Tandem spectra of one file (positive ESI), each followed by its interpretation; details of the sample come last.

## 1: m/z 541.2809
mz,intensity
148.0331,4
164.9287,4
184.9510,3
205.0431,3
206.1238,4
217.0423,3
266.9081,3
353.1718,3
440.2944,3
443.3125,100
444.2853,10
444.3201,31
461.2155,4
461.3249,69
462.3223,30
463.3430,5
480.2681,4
[M+Na]+ of C26H46O8S; probably CC(CCC(CCO)OS(=O)(=O)O)C1CCC2C3C(O)CC4CC(O)CCC4(C)C3CC(O)C12C or a near isomer. Class: Steroids and steroid derivatives. Retention 4.6 min.
Assigned peaks: 443.3125 C26H44NaO4+ loss of H2O4S; 461.3249 C26H46NaO5+ loss of SO3

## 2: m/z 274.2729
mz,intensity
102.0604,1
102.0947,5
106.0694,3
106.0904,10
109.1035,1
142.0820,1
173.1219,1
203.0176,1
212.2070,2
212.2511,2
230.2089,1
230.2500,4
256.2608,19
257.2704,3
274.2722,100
The ion is C16H36NO2+. This scan alone may not settle the call. Retention 4.7 min.
Structure candidates, most likely first: Palmitic acid, CCCCCCCCCCCCCCCC(=O)O as [M+NH4]+ (25%); Lauryldiethanolamine, CCCCCCCCCCCCN(CCO)CCO as [M+H]+ (7%); none of these (68%)
Assigned peaks: 230.2089 C13H28NO2+ loss of C3H8; 256.2608 C16H34NO+ loss of H2O; 274.2722 C16H36NO2+ (precursor)

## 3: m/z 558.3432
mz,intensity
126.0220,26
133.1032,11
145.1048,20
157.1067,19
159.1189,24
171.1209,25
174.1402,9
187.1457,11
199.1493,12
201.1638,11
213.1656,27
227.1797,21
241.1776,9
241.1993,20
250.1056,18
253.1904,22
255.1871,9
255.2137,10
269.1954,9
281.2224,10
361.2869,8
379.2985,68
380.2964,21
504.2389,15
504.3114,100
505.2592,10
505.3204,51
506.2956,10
Tentatively CC(CCCC(C)C1CCC2C3C(O)CC4CC(O)CCC4(C)C3CC(O)C12C)C(=O)NCCS(=O)(=O)O or a related isomer (C29H51NO7S, [M+H]+). Class: Steroids and steroid derivatives. Retention 4.9 min.
Structure candidates for C29H51NO7S [M+H]+, most likely first: CC(CCCC(C)C1CCC2C3C(O)CC4CC(O)CCC4(C)C3CC(O)C12C)C(=O)NCCS(=O)(=O)O (27%); CC(CCCC(C)C1C(O)CC2C3C(O)CC4CC(O)CCC4(C)C3CCC21C)C(=O)NCCS(=O)(=O)O (in silico) (6%); CC(CCCC(C)C1CCC2C3C(O)CC4CC(O)CC(O)C4(C)C3CCC12C)C(=O)NCCS(=O)(=O)O (5%); none of these (62%)
Assigned peaks: 126.0220 C2H8NO3S+; 133.1032 C7H17S+; 145.1048 C8H17S+; 159.1189 C9H19S+; 171.1209 C10H19S+; 201.1638 C15H21+; 213.1656 C13H25S+; 227.1797 C17H23+; 241.1776 C14H25O3+; 241.1993 C15H29S+; 250.1056 C13H16NO4+; 255.2137 C16H31S+; 269.1954 C16H29OS+; 361.2869 C27H37+; 379.2985 C27H39O+; 504.3114 C29H46NO4S+ loss of 3 H2O; 505.3204 C26H49O7S+ loss of C3H3N; 506.2956 C28H44NO5S+ loss of CH8O2

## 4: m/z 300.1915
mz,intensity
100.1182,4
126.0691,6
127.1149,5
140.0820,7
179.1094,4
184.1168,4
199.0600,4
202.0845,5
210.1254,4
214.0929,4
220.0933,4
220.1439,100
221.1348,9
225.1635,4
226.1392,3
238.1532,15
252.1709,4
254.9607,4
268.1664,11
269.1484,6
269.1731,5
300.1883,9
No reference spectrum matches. Formula candidates: C14H26N3O4+ (score 0.19, explains 65%); C12H31NO5P+ (score 0.15, explains 58%). Neutral losses: CH4O to 268.1664. Retention 3.0 min.

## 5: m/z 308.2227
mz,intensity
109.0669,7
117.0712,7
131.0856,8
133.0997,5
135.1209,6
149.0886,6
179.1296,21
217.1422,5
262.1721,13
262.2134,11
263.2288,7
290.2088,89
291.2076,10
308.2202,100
Likely formula C18H29NO3 ([M+H]+, ion C18H30NO3+). This scan alone may not settle the call. Retention 3.9 min.
Assigned peaks: 117.0712 C9H9+; 131.0856 C10H11+; 133.0997 C10H13+; 290.2088 C18H28NO2+ loss of H2O; 308.2202 C18H30NO3+ (precursor)

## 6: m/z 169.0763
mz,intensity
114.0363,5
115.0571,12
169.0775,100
The ion is C11H9N2+. This scan alone may not settle the call. Retention 2.5 min.

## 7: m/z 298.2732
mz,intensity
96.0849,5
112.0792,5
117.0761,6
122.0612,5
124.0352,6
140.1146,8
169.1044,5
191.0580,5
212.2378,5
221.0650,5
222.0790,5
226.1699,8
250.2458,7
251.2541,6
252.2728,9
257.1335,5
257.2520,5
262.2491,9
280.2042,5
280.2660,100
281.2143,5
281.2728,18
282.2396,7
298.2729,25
The ion is C18H36NO2+. Retention 4.8 min.

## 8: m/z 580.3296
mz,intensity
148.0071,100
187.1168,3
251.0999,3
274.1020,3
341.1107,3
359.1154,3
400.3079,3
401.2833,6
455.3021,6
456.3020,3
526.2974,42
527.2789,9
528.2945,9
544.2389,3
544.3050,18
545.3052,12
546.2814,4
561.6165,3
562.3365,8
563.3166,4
Likely formula C29H51NO7S ([M+Na]+, ion C29H51NNaO7S+). This scan alone may not settle the call. Retention 4.9 min.
Assigned peaks: 148.0071 C4H6NO3S+

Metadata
Source given for the study: animalia
Instrument: maXis
Preparation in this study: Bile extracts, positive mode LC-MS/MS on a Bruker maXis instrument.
Method: positive mode LC-MS/MS, maXis
Material: bile
Study: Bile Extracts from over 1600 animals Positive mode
